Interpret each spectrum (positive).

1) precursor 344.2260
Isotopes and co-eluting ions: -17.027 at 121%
43.0156 4
45.0332 52 C2H5O+
73.0660 4
87.0386 4
88.0827 8
89.0600 100 C4H9O2+
133.0874 40
177.1044 8
210.9526 8
238.9643 4
239.1425 4
288.2218 4
288.2957 8
309.1258 4
326.3043 4
327.0612 4
327.0815 8
327.0942 4
327.2112 4
Best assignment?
Ion formula C14H34NO8+; adduct and structure open. This scan alone may not settle the call. It comes off at 47 s.

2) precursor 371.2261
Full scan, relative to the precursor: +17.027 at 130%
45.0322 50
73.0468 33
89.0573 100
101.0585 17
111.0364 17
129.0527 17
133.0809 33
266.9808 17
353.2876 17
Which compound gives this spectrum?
Ion formula probably C16H35O9+. Some main peaks are unassigned, so the spectrum may be mixed. It comes off at 47 s.

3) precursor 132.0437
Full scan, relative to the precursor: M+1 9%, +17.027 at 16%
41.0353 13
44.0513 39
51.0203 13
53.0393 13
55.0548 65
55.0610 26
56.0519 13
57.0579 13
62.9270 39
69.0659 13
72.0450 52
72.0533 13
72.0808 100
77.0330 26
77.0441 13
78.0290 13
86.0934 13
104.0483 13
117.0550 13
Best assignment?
Ion formula probably C8H6NO+. This ion alone may not settle the call. Some main peaks are unassigned, so the spectrum may be mixed. It comes off at 47 s.

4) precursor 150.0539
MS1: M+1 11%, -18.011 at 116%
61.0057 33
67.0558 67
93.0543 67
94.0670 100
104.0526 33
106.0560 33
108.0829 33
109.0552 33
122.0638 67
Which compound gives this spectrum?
Ion formula C8H8NO2+; adduct and structure open. Some main peaks are unassigned, so the spectrum may be mixed. It comes off at 47 s.

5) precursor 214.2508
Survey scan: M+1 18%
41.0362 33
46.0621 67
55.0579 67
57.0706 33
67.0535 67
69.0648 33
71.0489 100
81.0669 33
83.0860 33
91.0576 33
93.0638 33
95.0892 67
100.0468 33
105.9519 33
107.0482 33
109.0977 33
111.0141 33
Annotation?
Ion formula probably C14H32N+. This spectrum alone may not be enough to confirm it. Some main peaks are unassigned, so the spectrum may be mixed. It comes off at 48 s.

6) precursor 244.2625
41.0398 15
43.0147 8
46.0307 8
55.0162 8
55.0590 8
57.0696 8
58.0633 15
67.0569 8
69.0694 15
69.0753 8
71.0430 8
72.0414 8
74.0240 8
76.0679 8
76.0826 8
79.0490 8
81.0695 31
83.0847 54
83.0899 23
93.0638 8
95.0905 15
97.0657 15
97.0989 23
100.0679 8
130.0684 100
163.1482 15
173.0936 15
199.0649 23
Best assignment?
Ion formula probably C15H34NO+. This scan alone may not settle the call. Some main peaks are unassigned, so the spectrum may be mixed. The spectrum may be mixed. It comes off at 48 s.

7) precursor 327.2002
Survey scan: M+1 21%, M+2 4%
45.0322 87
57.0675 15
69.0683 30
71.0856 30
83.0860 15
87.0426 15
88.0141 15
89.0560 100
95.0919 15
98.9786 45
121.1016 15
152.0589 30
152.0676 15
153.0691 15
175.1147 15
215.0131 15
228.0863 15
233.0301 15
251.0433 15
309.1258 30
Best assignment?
Ion formula C14H31O8+; adduct and structure open. This scan alone may not settle the call. It comes off at 48 s.

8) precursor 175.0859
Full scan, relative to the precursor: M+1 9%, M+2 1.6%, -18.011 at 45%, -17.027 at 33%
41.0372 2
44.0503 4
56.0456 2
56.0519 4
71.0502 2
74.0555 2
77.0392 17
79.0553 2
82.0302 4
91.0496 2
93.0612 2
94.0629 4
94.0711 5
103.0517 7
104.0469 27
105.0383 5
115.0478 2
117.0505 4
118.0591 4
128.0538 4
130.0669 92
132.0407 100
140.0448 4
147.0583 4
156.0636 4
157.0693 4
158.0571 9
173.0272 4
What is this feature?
Ion formula C10H11N2O+; adduct and structure open. This scan alone may not settle the call. Some main peaks are unassigned, so the spectrum may be mixed. It comes off at 48 s.

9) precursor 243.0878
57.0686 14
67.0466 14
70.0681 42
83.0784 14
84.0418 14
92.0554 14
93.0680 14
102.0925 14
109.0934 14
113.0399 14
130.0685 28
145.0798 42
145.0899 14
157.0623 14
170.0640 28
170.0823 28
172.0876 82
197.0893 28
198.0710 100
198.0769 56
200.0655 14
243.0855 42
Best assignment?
Ion formula probably C12H11N4O2+. This scan alone may not settle the call. Some main peaks are unassigned, so the spectrum may be mixed. It comes off at 48 s.

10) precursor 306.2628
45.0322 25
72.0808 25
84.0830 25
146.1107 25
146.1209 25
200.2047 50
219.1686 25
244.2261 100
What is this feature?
Small ions: 72.0808 C4H10N+, 45.0322 C2H5O+. The spectrum may be mixed. It comes off at 48 s.

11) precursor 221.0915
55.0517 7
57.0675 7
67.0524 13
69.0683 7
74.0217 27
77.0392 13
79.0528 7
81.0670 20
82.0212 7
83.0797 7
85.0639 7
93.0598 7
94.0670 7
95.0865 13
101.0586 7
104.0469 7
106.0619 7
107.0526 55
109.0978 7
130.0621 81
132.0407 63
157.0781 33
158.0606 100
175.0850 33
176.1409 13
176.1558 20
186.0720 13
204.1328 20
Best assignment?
Precursor loses CH2O2 to 175.0850. Small ions: 95.0865 C7H11+, 77.0392 C6H5+, 69.0683 C5H9+. It comes off at 49 s.

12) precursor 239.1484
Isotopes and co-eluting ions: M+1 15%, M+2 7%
43.0157 10
43.0516 10
45.0341 100 C2H5O+ (loss of C8H18O5)
55.0507 5
57.0749 10
59.0439 5
67.0489 5
67.0558 10
69.0648 5
79.0540 5 C6H7+ (loss of C4H16O6)
81.0695 10 C6H9+ (loss of C4H14O6)
89.0587 40 C4H9O2+ from *CCOCCO
93.0707 5 C7H9+ (loss of C3H14O6)
95.0796 10
95.0851 24 C7H11+ (loss of C3H12O6)
107.0497 5 C7H7O+ (loss of C3H16O5)
109.0934 5
133.0843 5 C6H13O3+ from *CCOCCOCCO
137.0527 5
165.0565 5
211.0793 5
What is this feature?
[M+H]+ of C10H22O6, probably pentaethylene glycol, OCCOCCOCCOCCOCCO. It comes off at 49 s.
Ranked candidates for C10H22O6 [M+H]+: 73% pentaethylene glycol, OCCOCCOCCOCCOCCO; 27% something else

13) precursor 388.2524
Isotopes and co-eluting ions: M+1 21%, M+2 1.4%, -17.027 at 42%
45.0322 39 C2H5O+
71.0821 7
87.0426 7 C4H7O2+
89.0587 100 C4H9O2+ from *CCOCCO
101.0544 4
109.1007 4
111.0468 7
117.0962 4
129.0576 7
131.0672 7
133.0843 65 C6H13O3+ from *CCOCCOCCO
177.1083 11
283.1653 4
327.1936 4
371.2221 4
371.2465 4
Annotation?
[M+NH4]+ of C16H34O9, probably Octaethylene glycol, OCCOCCOCCOCCOCCOCCOCCOCCO. Class: Organooxygen compounds. It comes off at 49 s.
Ranked candidates for C16H34O9 [M+NH4]+: 86% Octaethylene glycol, OCCOCCOCCOCCOCCOCCOCCOCCO; 14% something else

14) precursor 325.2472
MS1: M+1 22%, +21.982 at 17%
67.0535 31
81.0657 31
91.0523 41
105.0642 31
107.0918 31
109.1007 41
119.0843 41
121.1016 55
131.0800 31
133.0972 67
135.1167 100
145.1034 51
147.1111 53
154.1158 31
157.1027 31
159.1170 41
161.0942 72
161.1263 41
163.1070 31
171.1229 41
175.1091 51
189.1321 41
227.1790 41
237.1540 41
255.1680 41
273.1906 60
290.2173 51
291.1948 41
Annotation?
Ion formula probably C18H33N2O3+. This spectrum alone may not be enough to confirm it. It comes off at 50 s.

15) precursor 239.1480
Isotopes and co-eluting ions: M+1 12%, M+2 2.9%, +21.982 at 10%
45.0332 100 C2H5O+ (loss of C8H18O5)
55.0496 3
57.0707 3
59.0504 3
67.0546 6 C5H7+ (loss of C5H16O6)
69.0683 3
79.0502 3
81.0657 6
89.0613 34
95.0823 6
95.0919 6
109.0655 3
109.1036 3
130.0572 3
133.0745 3
What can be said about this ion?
[M+H]+ of C10H22O6, probably pentaethylene glycol, OCCOCCOCCOCCOCCO. This scan alone may not settle the call. It comes off at 50 s.
Ranked candidates for C10H22O6 [M+H]+: 76% pentaethylene glycol, OCCOCCOCCOCCOCCO; 24% something else

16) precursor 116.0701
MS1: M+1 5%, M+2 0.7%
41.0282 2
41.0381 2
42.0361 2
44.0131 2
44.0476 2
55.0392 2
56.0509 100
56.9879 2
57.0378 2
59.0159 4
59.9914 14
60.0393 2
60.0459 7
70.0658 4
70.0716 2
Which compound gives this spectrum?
Ion formula C5H10NO2+; adduct and structure open. This ion alone may not settle the call. It comes off at 51 s.

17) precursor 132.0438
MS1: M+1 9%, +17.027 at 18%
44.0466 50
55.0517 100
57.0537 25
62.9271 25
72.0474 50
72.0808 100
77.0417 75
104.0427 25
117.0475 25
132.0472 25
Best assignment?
Ion formula C8H6NO+; adduct and structure open. Possibly formed in the source. Some main peaks are unassigned, so the spectrum may be mixed. It comes off at 51 s.

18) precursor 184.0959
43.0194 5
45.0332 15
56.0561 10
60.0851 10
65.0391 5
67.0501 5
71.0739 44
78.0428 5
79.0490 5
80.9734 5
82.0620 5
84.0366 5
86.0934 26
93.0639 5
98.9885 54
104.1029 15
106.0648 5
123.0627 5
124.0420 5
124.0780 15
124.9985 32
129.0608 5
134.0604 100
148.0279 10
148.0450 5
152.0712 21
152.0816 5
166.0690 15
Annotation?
Ion formula probably C9H14NO3+. Some main peaks are unassigned, so the spectrum may be mixed. The spectrum may be mixed. It comes off at 51 s.

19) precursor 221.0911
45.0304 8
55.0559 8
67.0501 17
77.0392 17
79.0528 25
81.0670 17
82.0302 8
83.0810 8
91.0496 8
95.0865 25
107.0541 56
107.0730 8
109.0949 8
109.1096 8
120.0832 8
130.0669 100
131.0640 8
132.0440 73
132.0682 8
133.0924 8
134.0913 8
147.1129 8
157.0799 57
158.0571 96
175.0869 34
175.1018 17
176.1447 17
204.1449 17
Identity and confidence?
Precursor loses CH2O2 to 175.0869. Small ions: 95.0865 C7H11+, 77.0392 C6H5+. It comes off at 51 s.

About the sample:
Sample origin: Homo sapiens
Instrument: ABI Sciex 6600 TripleTOF
This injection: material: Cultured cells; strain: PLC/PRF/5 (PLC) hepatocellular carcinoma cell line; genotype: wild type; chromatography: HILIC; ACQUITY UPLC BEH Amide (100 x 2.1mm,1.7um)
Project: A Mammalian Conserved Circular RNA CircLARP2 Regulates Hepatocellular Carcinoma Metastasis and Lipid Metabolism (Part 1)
